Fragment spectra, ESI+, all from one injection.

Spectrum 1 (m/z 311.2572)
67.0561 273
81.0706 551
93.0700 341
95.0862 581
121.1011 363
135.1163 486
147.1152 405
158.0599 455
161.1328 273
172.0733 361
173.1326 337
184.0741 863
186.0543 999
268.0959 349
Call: Small ions: 135.1163 C10H15+, 121.1011 C9H13+, 95.0862 C7H11+, 93.0700 C7H9+, 81.0706 C6H9+. No confident formula. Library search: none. RT = 378 s

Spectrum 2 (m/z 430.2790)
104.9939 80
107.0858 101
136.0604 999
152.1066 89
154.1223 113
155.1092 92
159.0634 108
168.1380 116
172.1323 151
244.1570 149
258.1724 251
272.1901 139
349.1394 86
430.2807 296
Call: Tentative composition C23H36N5O3+. This scan alone may not settle the call. Estimated probability 0.73. RT = 315 s.
Assigned peaks: 430.2807: C23H36N5O3+ (precursor) | 244.1570: C15H20N2O+• | 172.1323: C9H18NO2+ | 168.1380: C10H18NO+ | 154.1223: C9H16NO+ | 152.1066: C9H14NO+ | 136.0604: C5H6N5+ | 107.0858: C8H11+

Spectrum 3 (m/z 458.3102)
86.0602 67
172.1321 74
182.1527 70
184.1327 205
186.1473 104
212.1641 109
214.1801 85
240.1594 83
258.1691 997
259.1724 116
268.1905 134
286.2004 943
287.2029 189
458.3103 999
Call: Ranked ion formulas (unconfirmed): C24H44NO7+ (score 0.59, explains 86%). Assuming C24H44NO7+: fragment formulas: 286.2004 C15H28NO4+, 268.1905 C15H26NO3+, 258.1691 C13H24NO4+, 240.1594 C13H22NO3+, 214.1801 C12H24NO2+, 212.1641 C12H22NO2+, 186.1473 C10H20NO2+, 184.1327 C10H18NO2+, 182.1527 C11H20NO+, 172.1321 C9H18NO2+. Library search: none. RT = 323 s

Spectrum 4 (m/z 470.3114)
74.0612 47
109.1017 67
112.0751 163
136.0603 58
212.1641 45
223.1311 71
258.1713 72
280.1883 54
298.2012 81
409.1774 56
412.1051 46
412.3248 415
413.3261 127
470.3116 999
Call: Small ions: 109.1017 C8H13+. No confident formula. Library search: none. RT = 351 s

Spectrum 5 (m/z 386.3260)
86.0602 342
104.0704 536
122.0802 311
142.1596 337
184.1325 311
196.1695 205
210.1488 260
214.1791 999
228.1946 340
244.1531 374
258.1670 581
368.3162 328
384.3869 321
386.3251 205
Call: Tentative composition C22H44NO4+. Estimated probability 0.84. RT = 382 s.
Assigned peaks: 386.3251: C22H44NO4+ (precursor) | 368.3162: C22H42NO3+ (H2O lost) | 244.1531: C12H22NO4+ | 228.1946: C13H26NO2+ | 214.1791: C12H24NO2+ | 210.1488: C12H20NO2+ | 196.1695: C12H22NO+ | 184.1325: C10H18NO2+ | 142.1596: C9H20N+ | 122.0802: C4H12NO3+ | 104.0704: C4H10NO2+ | 86.0602: C4H8NO+

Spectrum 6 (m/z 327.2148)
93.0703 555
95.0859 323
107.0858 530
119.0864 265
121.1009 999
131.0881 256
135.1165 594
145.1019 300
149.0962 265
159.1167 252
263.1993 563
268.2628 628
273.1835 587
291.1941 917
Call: C18H31O5+; most likely C18H30O5 as [M+H]+. No structure assigned. This scan alone may not settle the call. Estimated probability 0.78. RT = 321 s.
Assigned peaks: 291.1941: C18H27O3+ (2 H2O lost) | 273.1835: C18H25O2+ (3 H2O lost) | 263.1993: C17H27O2+ (CH2O2 + H2O lost) | 159.1167: C12H15+ | 149.0962: C10H13O+ | 135.1165: C10H15+ | 121.1009: C9H13+ | 107.0858: C8H11+ | 95.0859: C7H11+ | 93.0703: C7H9+

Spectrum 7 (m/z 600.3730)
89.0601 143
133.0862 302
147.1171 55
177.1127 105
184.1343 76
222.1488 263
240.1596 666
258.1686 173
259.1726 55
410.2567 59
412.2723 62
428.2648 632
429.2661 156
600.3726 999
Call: Small ions: 147.1171 C11H15+, 133.0862 C6H13O3+, 89.0601 C4H9O2+. Possible markers: 133.0862 (polyethylene glycol unit), 89.0601 (polyethylene glycol unit). No confident formula. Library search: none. RT = 364 s

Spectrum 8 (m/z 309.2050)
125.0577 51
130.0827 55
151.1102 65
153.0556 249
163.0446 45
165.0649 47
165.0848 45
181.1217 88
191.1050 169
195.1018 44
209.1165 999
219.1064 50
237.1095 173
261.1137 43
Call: Tentative composition C18H29O4+. Estimated probability 0.55. RT = 326 s.
Assigned peaks: 209.1165: C12H17O3+ | 195.1018: C11H15O3+ | 191.1050: C12H15O2+ | 181.1217: C11H17O2+

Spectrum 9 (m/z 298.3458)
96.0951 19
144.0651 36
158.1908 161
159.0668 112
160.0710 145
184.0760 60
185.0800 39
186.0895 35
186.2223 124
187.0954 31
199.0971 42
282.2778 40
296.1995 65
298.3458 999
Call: Small ions: 158.1908 C10H24N+. No confident formula. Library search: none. RT = 381 s

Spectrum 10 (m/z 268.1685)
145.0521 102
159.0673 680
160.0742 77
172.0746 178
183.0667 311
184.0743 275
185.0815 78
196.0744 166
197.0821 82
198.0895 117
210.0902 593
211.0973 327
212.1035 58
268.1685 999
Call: Ranked ion formulas (unconfirmed): C18H22NO+ (score 0.92, explains 79%). Top candidate: [M+H]+ of C18H21NO. Assuming C18H22NO+: fragment formulas: 210.0902 C14H12NO+, 196.0744 C13H10NO+, 184.0743 C12H10NO+, 172.0746 C11H10NO+. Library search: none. RT = 364 s

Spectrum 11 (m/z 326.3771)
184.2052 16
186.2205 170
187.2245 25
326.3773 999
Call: [M]+ of C22H48N; probably Didecyl-dimethylammonium, CCCCCCCCCC[N+](C)(C)CCCCCCCCCC or a near isomer. Class: Organonitrogen compounds. Estimated probability 0.81. RT = 395 s.
Chance of each structure for C22H48N [M]+: Didecyl-dimethylammonium, CCCCCCCCCC[N+](C)(C)CCCCCCCCCC, p=81% | none of these, p=19%
Assigned peaks: 326.3773: C22H48N+ (precursor) | 186.2205: C12H28N+ | 184.2052: C12H26N+

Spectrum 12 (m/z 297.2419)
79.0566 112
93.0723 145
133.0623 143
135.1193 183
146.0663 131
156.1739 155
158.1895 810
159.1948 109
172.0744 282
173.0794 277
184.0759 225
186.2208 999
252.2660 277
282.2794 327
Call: Tentative composition C18H33O3+. Much of the strong signal is not assigned to this ion. RT = 371 s

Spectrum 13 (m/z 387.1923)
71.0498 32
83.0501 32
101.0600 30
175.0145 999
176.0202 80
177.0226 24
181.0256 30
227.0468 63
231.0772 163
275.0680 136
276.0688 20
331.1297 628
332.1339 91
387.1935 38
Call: Tentative composition C19H32O6P+. Estimated probability 0.66. RT = 342 s.
Chance of each structure for C19H31O6P [M+H]+: CC(C)(C)c1ccc(OP2(=O)OCC(CO)(CO)CO2)c(C(C)(C)C)c1 (in silico), p=18% | none of these, p=82%
Assigned peaks: 387.1935: C19H32O6P+ (precursor) | 331.1297: C15H24O6P+ (C4H8 lost) | 275.0680: C11H16O6P+ | 231.0772: C10H16O4P+ | 227.0468: C10H12O4P+ | 175.0145: C6H8O4P+

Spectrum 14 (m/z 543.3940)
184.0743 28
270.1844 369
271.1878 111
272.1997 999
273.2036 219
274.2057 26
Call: Tentative composition C36H51N2O2+. Estimated probability 0.82. RT = 378 s.
Assigned peaks: 272.1997: C18H26NO+ | 270.1844: C18H24NO+

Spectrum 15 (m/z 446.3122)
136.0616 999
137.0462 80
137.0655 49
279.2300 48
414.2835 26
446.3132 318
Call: Tentative composition C24H40N5O3+. Estimated probability 0.52. RT = 381 s.
Chance of each structure for C24H39N5O3 [M+H]+: COC(=O)CCCCCCCCCCCCCCCCC(=O)Nc1ncnc2nc[nH]c12 (in silico), p=11% | none of these, p=89%
Assigned peaks: 446.3132: C24H40N5O3+ (precursor) | 279.2300: C18H31O2+ | 137.0462: C5H5N4O+ | 136.0616: C5H6N5+

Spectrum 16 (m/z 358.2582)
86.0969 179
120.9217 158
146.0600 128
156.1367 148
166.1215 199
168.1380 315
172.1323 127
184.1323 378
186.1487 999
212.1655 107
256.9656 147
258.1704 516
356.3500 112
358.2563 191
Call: Tentative composition C19H36NO5+. This spectrum alone may not be enough to confirm it. Estimated probability 0.63. RT = 330 s.
Assigned peaks: 358.2563: C19H36NO5+ (precursor) | 258.1704: C13H24NO4+ | 186.1487: C10H20NO2+ | 184.1323: C10H18NO2+ | 172.1323: C9H18NO2+ | 168.1380: C10H18NO+ | 166.1215: C10H16NO+ | 146.0600: C9H8NO+ | 86.0969: C5H12N+

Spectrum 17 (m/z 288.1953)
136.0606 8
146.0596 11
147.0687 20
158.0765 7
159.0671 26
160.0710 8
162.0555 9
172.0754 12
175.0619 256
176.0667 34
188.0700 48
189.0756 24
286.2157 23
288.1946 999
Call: The ion is C18H26NO2+. This scan alone may not settle the call. Estimated probability 0.98. RT = 392 s.
Assigned peaks: 288.1946: C18H26NO2+ (precursor) | 188.0700: C11H10NO2+ | 175.0619: C10H9NO2+• | 172.0754: C11H10NO+ | 159.0671: C10H9NO+• | 146.0596: C9H8NO+

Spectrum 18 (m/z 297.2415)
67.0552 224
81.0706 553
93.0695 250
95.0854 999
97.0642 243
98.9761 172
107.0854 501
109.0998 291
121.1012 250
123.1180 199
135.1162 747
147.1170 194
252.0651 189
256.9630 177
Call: Tentatively the lipid FA 18:2;O (C18H32O3, [M+H]+). Estimated probability 0.52. RT = 322 s.
Assigned peaks: 147.1170: C11H15+ | 135.1162: C10H15+ | 121.1012: C9H13+ | 109.0998: C8H13+ | 107.0854: C8H11+ | 97.0642: C6H9O+ | 95.0854: C7H11+ | 93.0695: C7H9+ | 81.0706: C6H9+

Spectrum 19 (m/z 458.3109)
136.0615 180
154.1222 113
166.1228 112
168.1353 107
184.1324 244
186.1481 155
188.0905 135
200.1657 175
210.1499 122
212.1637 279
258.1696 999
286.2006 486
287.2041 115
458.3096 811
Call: Small ions: 166.1228 C10H16NO+. No confident formula. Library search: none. RT = 353 s

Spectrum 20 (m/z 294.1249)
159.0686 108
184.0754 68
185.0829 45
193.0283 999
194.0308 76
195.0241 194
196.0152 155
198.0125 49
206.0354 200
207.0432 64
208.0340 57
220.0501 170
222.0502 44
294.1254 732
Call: Reads as calcium adduct ion (CaC12H27O3Cl+). Estimated probability 0.72. RT = 360 s

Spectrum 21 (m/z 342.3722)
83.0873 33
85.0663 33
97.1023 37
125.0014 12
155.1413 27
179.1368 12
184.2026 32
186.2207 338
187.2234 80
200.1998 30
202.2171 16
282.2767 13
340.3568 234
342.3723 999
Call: Tentative composition C22H48NO+. This scan alone may not settle the call. RT = 342 s

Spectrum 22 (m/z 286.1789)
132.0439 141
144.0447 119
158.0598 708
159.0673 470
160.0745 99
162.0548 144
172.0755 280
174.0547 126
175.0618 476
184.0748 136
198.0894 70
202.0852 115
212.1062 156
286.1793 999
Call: Tentatively 1-hydroxy-2-(non-1-en-1-yl)quinolin-4-one, CCCCCCCC=Cc1cc(=O)c2ccccc2n1O (C18H23NO2, [M+H]+). Class: Quinolines and derivatives. Estimated probability 0.57. RT = 339 s.
Chance of each structure for C18H23NO2 [M+H]+: 1-hydroxy-2-(non-1-en-1-yl)quinolin-4-one, CCCCCCCC=Cc1cc(=O)c2ccccc2n1O, p=57% | CCCCCC=CCc1c(C)c(O)c2ccccc2[n+]1[O-], p=17% | none of these, p=26%
Assigned peaks: 286.1793: C18H24NO2+ (precursor) | 212.1062: C14H14NO+ (C4H10O lost) | 202.0852: C12H12NO2+ (C6H12 lost) | 184.0748: C12H10NO+ | 175.0618: C10H9NO2+• | 174.0547: C10H8NO2+ | 172.0755: C11H10NO+ | 162.0548: C9H8NO2+ | 160.0745: C10H10NO+ | 159.0673: C10H9NO+• | 158.0598: C10H8NO+ | 144.0447: C9H6NO+ | 132.0439: C8H6NO+

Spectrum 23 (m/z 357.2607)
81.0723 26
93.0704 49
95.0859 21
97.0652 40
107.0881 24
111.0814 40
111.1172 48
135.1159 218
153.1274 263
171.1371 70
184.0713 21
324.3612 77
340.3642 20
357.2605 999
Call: Tentative composition C20H37O5+. This scan alone may not settle the call. Estimated probability 0.75. RT = 396 s.
Assigned peaks: 357.2605: C20H37O5+ (precursor) | 171.1371: C10H19O2+ | 153.1274: C10H17O+ | 135.1159: C10H15+ | 111.1172: C8H15+ | 97.0652: C6H9O+ | 95.0859: C7H11+ | 93.0704: C7H9+

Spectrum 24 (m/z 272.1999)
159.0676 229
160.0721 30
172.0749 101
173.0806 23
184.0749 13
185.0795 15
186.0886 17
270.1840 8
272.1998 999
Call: [M+H]+ of C18H25NO; probably 2-Nonylquinolin-4(1h)-One, CCCCCCCCCc1cc(=O)c2ccccc2[nH]1 or a near isomer. Estimated probability 0.83. RT = 373 s.
Chance of each structure for C18H25NO [M+H]+: 2-Nonylquinolin-4(1h)-One, CCCCCCCCCc1cc(=O)c2ccccc2[nH]1, p=32% | 3-methyl-2-octyl-1H-quinolin-4-one, CCCCCCCCc1[nH]c2ccccc2c(=O)c1C, p=4% | none of these, p=64%
Assigned peaks: 272.1998: C18H26NO+ (precursor) | 172.0749: C11H10NO+ | 159.0676: C10H9NO+•

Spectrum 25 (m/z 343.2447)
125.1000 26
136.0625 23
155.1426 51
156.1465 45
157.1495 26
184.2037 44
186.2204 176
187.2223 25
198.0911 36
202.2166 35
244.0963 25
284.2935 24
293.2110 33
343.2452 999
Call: No confident formula. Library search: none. RT = 367 s

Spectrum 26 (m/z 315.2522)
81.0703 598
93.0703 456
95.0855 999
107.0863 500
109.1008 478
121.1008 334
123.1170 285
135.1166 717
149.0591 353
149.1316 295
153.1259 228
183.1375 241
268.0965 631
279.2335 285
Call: C18H35O4+; most likely C18H34O4 as [M+H]+. No structure assigned. Estimated probability 0.73. RT = 370 s.
Assigned peaks: 183.1375: C11H19O2+ | 149.1316: C11H17+ | 135.1166: C10H15+ | 123.1170: C9H15+ | 121.1008: C9H13+ | 109.1008: C8H13+ | 95.0855: C7H11+ | 93.0703: C7H9+ | 81.0703: C6H9+

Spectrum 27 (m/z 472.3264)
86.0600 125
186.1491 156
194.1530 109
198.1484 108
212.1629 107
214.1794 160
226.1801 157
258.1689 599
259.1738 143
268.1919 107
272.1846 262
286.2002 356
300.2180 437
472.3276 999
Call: Ranked ion formulas (unconfirmed): C25H46NO7+ (score 0.59, explains 84%). Assuming C25H46NO7+: peaks explained: 300.2180 C16H30NO4+, 286.2002 C15H28NO4+, 272.1846 C14H26NO4+, 258.1689 C13H24NO4+, 226.1801 C13H24NO2+, 214.1794 C12H24NO2+, 212.1629 C12H22NO2+, 198.1484 C11H20NO2+, 194.1530 C12H20NO+, 186.1491 C10H20NO2+. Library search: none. RT = 375 s

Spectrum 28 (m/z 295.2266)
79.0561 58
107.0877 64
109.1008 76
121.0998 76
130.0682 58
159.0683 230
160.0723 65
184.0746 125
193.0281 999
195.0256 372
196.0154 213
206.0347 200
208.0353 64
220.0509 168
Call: Tentative composition C18H31O3+. This scan alone may not settle the call. Much of the strong signal is not assigned to this ion. RT = 355 s

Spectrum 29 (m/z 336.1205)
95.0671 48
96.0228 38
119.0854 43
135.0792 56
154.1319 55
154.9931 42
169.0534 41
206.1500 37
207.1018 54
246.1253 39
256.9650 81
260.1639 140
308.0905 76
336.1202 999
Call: Tentative composition C18H19NNaO4+. This scan alone may not settle the call. RT = 348 s

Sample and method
Organism: Pseudomonas aeruginosa
MS platform: impact
Preparation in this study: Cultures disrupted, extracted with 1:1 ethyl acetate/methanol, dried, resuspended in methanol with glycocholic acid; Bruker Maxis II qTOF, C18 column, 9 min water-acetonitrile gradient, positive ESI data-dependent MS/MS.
Medium: Soothill artificial sputum medium
Time: 72 h
Strain: PAO1
Porcine gastric mucin % w/v: 0.5
Setting: static 24-well plate, 37 C
Study: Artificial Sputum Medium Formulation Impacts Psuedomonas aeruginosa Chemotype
Tags: artificial sputum medium, ASM, Biofilm
MassIVE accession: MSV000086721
